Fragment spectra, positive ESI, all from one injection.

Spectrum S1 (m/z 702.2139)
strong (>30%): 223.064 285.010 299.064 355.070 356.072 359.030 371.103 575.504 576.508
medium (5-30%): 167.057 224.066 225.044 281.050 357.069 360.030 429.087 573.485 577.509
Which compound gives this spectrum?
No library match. No confident formula. tR 600 s.

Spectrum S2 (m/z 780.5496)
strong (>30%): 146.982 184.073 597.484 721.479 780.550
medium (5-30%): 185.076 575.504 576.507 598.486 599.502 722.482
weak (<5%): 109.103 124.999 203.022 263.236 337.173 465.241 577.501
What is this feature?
Ion formula probably C42H80NNaO8P+. Likely class: Glycerophospholipids. tR 560 s.
Peak assignments: m/z 146.982 C2H5NaO4P+; m/z 465.241 C23H39NaO6P+; m/z 599.502 C37H68NaO4+; m/z 721.479 C39H71NaO8P+ loss of C3H9N; m/z 780.550 precursor

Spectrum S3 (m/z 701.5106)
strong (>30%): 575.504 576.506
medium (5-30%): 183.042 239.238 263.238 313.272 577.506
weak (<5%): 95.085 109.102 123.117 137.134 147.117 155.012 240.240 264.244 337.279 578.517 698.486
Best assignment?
[M+H]+ of C39H73O8P; a weak lead is 1-palmitoyl-2-linoleoyl-glycero-3-phosphoethanol, CCCCCC=CCC=CCCCCCCCC(=O)OC(COC(=O)CCCCCCCCCCCCCCC)COP(=O)(O)OCC or something close to it. Likely class: Glycerophospholipids. tR 666 s.
Candidates for C39H73O8P [M+H]+, with the chance of each: 1-palmitoyl-2-linoleoyl-glycero-3-phosphoethanol, CCCCCC=CCC=CCCCCCCCC(=O)OC(COC(=O)CCCCCCCCCCCCCCC)COP(=O)(O)OCC: 0.56; CCCCCC=CCC=CCCCCCCCC(=O)OCC(COP(=O)(O)OCC)OC(=O)CCCCCCCCCCCCCCC: 0.13; CCCCCC=CCC=CCCCCCCCC(=O)OC(COC(=O)C(C)CCCCCCCCCCCCC)COP(=O)(O)OCC: 0.03; none of these: 0.28
Peak assignments: m/z 123.117 C9H15+; m/z 183.042 C5H12O5P+; m/z 239.238 C16H31O+; m/z 263.238 C18H31O+; m/z 575.504 C37H67O4+

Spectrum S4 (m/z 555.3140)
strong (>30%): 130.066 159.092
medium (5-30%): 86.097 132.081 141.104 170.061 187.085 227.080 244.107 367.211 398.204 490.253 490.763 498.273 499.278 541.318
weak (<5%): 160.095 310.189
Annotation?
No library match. No confident formula. Low-mass fragments fit 159.092 C10H11N2+, 141.104 C7H13N2O+, 132.081 C9H10N+, 130.066 C9H8N+, 86.097 C5H12N+. tR 291 s.

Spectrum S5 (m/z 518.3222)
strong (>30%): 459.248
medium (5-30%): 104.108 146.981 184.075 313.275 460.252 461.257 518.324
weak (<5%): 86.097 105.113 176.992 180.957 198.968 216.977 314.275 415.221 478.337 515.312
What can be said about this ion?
Composition C24H50NNaO7P+; not identified further. tR 420 s.

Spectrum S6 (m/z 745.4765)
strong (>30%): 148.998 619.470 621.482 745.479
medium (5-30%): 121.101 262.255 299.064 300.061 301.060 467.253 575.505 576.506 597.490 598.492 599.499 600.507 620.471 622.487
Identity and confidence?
Likely formula C41H71O8P ([M+Na]+, ion C41H71NaO8P+). Likely class: Glycerophospholipids. tR 628 s.
Candidates for C41H71O8P [M+Na]+, with the chance of each: CCC=CCC=CCC=CCCCCCCCC(=O)OC(COC(=O)CCCCCCCC=CCC=CCCCCC)COP(=O)(O)OCC: 0.30; none of these: 0.70
Peak assignments: m/z 121.101 C9H13+; m/z 148.998 C2H7NaO4P+; m/z 467.253 C23H41NaO6P+; m/z 745.479 precursor

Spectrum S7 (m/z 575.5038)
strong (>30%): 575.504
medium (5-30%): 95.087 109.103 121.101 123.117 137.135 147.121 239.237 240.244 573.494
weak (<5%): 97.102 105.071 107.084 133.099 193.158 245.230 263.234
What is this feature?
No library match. No confident formula. Low-mass fragments fit 123.117 C9H15+, 121.101 C9H13+, 105.071 C8H9+, 97.102 C7H13+. tR 597 s.

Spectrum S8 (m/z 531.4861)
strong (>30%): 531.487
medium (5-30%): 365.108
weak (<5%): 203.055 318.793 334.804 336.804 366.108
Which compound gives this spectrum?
Composition C32H64N2NaO2+; not identified further. Another ion of the same compound would help confirm this. tR 669 s.

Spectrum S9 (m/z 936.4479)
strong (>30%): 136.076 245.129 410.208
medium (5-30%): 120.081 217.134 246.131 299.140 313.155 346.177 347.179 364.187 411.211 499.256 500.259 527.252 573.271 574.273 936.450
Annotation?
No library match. No confident formula. Low-mass fragments fit 136.076 C8H10NO+, 120.081 C8H10N+. tR 289 s.

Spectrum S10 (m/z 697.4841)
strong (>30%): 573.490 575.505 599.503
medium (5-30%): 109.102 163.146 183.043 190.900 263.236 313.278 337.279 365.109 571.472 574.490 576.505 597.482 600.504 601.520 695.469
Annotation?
Likely formula C39H69O8P ([M+H]+, ion C39H70O8P+). Likely class: Glycerophospholipids. tR 619 s.
Peak assignments: m/z 109.102 C8H13+; m/z 183.043 C5H12O5P+; m/z 571.472 C37H63O4+; m/z 573.490 C37H65O4+; m/z 575.505 C37H67O4+; m/z 601.520 C39H69O4+ loss of HO4P

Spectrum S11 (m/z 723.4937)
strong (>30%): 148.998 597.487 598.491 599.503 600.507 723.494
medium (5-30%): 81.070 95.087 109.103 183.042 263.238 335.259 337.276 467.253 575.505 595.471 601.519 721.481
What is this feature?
Ion formula probably C41H72O8P+. Another ion of the same compound would help confirm this. tR 623 s.
Peak assignments: m/z 81.070 C6H9+; m/z 95.087 C7H11+; m/z 183.042 C5H12O5P+; m/z 263.238 C18H31O+; m/z 335.259 C21H35O3+; m/z 337.276 C21H37O3+; m/z 575.505 C37H67O4+; m/z 599.503 C39H67O4+; m/z 601.519 C39H69O4+; m/z 723.494 precursor

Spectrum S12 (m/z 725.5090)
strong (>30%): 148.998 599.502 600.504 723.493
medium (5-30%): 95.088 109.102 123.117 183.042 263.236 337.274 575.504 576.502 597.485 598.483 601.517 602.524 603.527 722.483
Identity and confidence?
Ion formula probably C41H74O8P+. tR 612 s.

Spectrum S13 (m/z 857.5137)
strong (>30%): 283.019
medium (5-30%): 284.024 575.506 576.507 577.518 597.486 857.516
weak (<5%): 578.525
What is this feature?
Composition C43H79NaO13P+; not identified further. tR 591 s.

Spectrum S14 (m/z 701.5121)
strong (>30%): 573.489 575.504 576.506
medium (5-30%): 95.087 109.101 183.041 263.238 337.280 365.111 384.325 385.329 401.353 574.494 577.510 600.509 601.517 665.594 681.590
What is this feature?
[M+H]+ of C39H73O8P; a weak lead is 1-palmitoyl-2-linoleoyl-glycero-3-phosphoethanol, CCCCCC=CCC=CCCCCCCCC(=O)OC(COC(=O)CCCCCCCCCCCCCCC)COP(=O)(O)OCC or something close to it. Likely class: Glycerophospholipids. This scan alone may not settle the call. tR 580 s.
Candidates for C39H73O8P [M+H]+, with the chance of each: 1-palmitoyl-2-linoleoyl-glycero-3-phosphoethanol, CCCCCC=CCC=CCCCCCCCC(=O)OC(COC(=O)CCCCCCCCCCCCCCC)COP(=O)(O)OCC: 0.60; CCCCCC=CCC=CCCCCCCCC(=O)OCC(COP(=O)(O)OCC)OC(=O)CCCCCCCCCCCCCCC: 0.10; CCCCCC=CCC=CCCCCCCCC(=O)OC(COC(=O)C(C)CCCCCCCCCCCCC)COP(=O)(O)OCC: 0.06; CCCCCCCC=CCCCCCCCC(=O)OCC(COP(=O)(O)OCC)OC(=O)CCCCCCCC=CCCCCCCC: 0.04; CCCCCC=CCCCCCCCC(=O)OCC(COP(=O)(O)OCC)OC(=O)CCCCCCCC=CCCCCCCCCC: 0.03; none of these: 0.17
Peak assignments: m/z 109.101 C8H13+; m/z 263.238 C18H31O+; m/z 573.489 C37H65O4+; m/z 575.504 C37H67O4+

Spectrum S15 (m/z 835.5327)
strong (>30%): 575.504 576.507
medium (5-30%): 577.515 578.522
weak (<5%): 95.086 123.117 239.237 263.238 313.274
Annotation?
Tentatively the lipid PI 34:2 (C43H79O13P, [M+H]+). tR 594 s.
Peak assignments: m/z 239.237 C16H31O+; m/z 263.238 C18H31O+; m/z 313.274 C19H37O3+; m/z 575.504 C37H67O4+

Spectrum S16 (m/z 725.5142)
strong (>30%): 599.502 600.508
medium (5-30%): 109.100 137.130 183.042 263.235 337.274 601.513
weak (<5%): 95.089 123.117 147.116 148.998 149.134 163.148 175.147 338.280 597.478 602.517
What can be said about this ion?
Composition C41H74O8P+; not identified further. tR 544 s.

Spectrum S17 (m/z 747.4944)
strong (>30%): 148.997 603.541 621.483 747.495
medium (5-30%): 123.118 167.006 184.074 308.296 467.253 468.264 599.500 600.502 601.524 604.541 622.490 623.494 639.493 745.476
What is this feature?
Composition C41H73NaO8P+; not identified further. tR 576 s.

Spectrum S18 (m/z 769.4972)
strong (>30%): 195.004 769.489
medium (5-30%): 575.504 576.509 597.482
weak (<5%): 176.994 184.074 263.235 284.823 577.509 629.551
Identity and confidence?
Ion formula probably C40H75NaO10P+. tR 605 s.
Peak assignments: m/z 176.994 C3H7NaO5P+; m/z 195.004 C3H9NaO6P+; m/z 263.235 C16H32NaO+

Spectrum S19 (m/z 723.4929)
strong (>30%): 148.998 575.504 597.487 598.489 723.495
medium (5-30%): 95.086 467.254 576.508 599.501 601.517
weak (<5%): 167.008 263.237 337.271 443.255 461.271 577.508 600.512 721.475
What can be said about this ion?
[M+Na]+ of C39H73O8P; a weak lead is CCCCCC=CCC=CCCCCCCCC(=O)OCC(COP(=O)(O)OCC)OC(=O)CCCCCCCCCCCCCCC or something close to it. Likely class: Glycerophospholipids. tR 666 s.
Candidates for C39H73O8P [M+Na]+, with the chance of each: 1-palmitoyl-2-linoleoyl-glycero-3-phosphoethanol, CCCCCC=CCC=CCCCCCCCC(=O)OC(COC(=O)CCCCCCCCCCCCCCC)COP(=O)(O)OCC: 0.30; CCCCCC=CCC=CCCCCCCCC(=O)OCC(COP(=O)(O)OCC)OC(=O)CCCCCCCCCCCCCCC: 0.20; CCCCCC=CCC=CCCCCCCCC(=O)OC(COC(=O)C(C)CCCCCCCCCCCCC)COP(=O)(O)OCC: 0.04; none of these: 0.46
Peak assignments: m/z 95.086 C7H11+; m/z 148.998 C2H7NaO4P+; m/z 167.008 C2H9NaO5P+; m/z 263.237 C16H32NaO+; m/z 461.271 C23H42O7P+; m/z 467.254 C23H41NaO6P+; m/z 599.501 C37H68NaO4+; m/z 601.517 C37H70NaO4+; m/z 723.495 precursor

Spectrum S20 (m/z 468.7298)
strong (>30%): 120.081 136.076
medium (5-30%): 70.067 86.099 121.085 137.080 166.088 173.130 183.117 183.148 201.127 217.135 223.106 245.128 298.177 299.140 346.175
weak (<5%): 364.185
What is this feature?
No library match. No confident formula. Low-mass fragments fit 166.088 C9H12NO2+, 136.076 C8H10NO+, 120.081 C8H10N+. tR 288 s.

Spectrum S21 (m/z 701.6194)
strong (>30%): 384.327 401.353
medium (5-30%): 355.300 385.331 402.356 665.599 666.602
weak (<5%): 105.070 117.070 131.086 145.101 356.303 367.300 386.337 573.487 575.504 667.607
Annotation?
Ion formula probably C44H81N2O4+. Likely class: Fatty Acyls. tR 574 s.
Candidates for C44H80N2O4 [M+H]+, with the chance of each: CCCCCCC(O)CCCCCCCCCCC(=O)NCc1cccc(CNC(=O)CCCCCCCCCCC(O)CCCCCC)c1: 0.28; CCCCCCC(O)CCCCCCCCCCC(=O)NCc1ccc(CNC(=O)CCCCCCCCCCC(O)CCCCCC)cc1: 0.17; CCCCCCCC(O)CCCCCCCCCC(=O)NCc1cccc(CNC(=O)CCCCCCCCCC(O)CCCCCCC)c1: 0.03; none of these: 0.52
Peak assignments: m/z 105.070 C8H9+; m/z 131.086 C10H11+; m/z 355.300 C25H39O+; m/z 384.327 C26H42NO+; m/z 401.353 C26H45N2O+; m/z 665.599 C44H77N2O2+ loss of 2 H2O

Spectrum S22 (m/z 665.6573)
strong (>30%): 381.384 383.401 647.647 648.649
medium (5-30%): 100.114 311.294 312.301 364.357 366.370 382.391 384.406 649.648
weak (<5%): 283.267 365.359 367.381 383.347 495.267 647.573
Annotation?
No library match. Candidate ion formulas, none certain: C42H85N2O3+ (41% of fragment height). If right, neutral C42H84N2O3, [M+H]+. Under C42H85N2O3+: fragments: 647.647 C42H83N2O2+, 383.401 C24H51N2O+, 381.384 C24H49N2O+. Losses from the precursor: H2O to 647.647. tR 679 s.

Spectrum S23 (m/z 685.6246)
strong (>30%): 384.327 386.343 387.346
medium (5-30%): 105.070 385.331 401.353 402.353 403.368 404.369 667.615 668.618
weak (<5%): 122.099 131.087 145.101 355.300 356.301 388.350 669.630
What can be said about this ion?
Ion formula probably C44H81N2O3+. tR 663 s.
Candidates for C44H80N2O3 [M+H]+, with the chance of each: CCCCCCCCCCCCCCCCCC(=O)NCc1cccc(CNC(=O)CCCCCCCCCCC(O)CCCCCC)c1: 0.26; none of these: 0.74
Peak assignments: m/z 105.070 C8H9+; m/z 355.300 C25H39O+; m/z 384.327 C26H42NO+; m/z 386.343 C26H44NO+; m/z 401.353 C26H45N2O+; m/z 667.615 C44H79N2O2+ loss of H2O

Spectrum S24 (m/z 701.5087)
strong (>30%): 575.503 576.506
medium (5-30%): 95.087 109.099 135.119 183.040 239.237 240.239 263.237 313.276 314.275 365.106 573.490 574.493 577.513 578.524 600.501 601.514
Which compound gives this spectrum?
[M+H]+ of C39H73O8P; a weak lead is 1-palmitoyl-2-linoleoyl-glycero-3-phosphoethanol, CCCCCC=CCC=CCCCCCCCC(=O)OC(COC(=O)CCCCCCCCCCCCCCC)COP(=O)(O)OCC or something close to it. Likely class: Glycerophospholipids. tR 617 s.
Candidates for C39H73O8P [M+H]+, with the chance of each: 1-palmitoyl-2-linoleoyl-glycero-3-phosphoethanol, CCCCCC=CCC=CCCCCCCCC(=O)OC(COC(=O)CCCCCCCCCCCCCCC)COP(=O)(O)OCC: 0.54; CCCCCC=CCC=CCCCCCCCC(=O)OCC(COP(=O)(O)OCC)OC(=O)CCCCCCCCCCCCCCC: 0.13; CCCCCC=CCC=CCCCCCCCC(=O)OC(COC(=O)C(C)CCCCCCCCCCCCC)COP(=O)(O)OCC: 0.03; none of these: 0.30
Peak assignments: m/z 95.087 C7H11+; m/z 239.237 C16H31O+; m/z 263.237 C18H31O+; m/z 313.276 C19H37O3+; m/z 573.490 C37H65O4+; m/z 575.503 C37H67O4+

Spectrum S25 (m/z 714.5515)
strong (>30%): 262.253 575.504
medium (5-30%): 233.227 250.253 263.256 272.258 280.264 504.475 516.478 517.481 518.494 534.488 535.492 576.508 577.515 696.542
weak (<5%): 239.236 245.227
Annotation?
Tentatively the lipid HexCer 34:2;O3 (C40H75NO9, [M+H]+). tR 594 s.
Peak assignments: m/z 233.227 C17H29+; m/z 250.253 C17H32N+; m/z 262.253 C18H32N+; m/z 280.264 C18H34NO+; m/z 516.478 C34H62NO2+; m/z 518.494 C34H64NO2+; m/z 534.488 C34H64NO3+; m/z 575.504 C37H67O4+; m/z 696.542 C40H74NO8+ loss of H2O

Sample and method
Source given for the study: food metagenome
Mass spectrometer: maXis
Preparation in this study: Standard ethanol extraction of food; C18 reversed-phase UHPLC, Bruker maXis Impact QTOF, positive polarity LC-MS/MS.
Study design: Untargeted LC-MS/MS profiling of many fruit, vegetable and mixed food items from the Global FoodOmics project, each extracted with ethanol. The design is a catalogue of different foods, with blanks and standard mixes.
Sample metadata: extract: ethanol; material: Sweet_potato_baked_peel_eaten_fat_added_in_cooking; method: C18 UHPLC, positive mode, maXis Impact
Dataset: GFOP - Food - plate26 fruit/veg mixed
Repository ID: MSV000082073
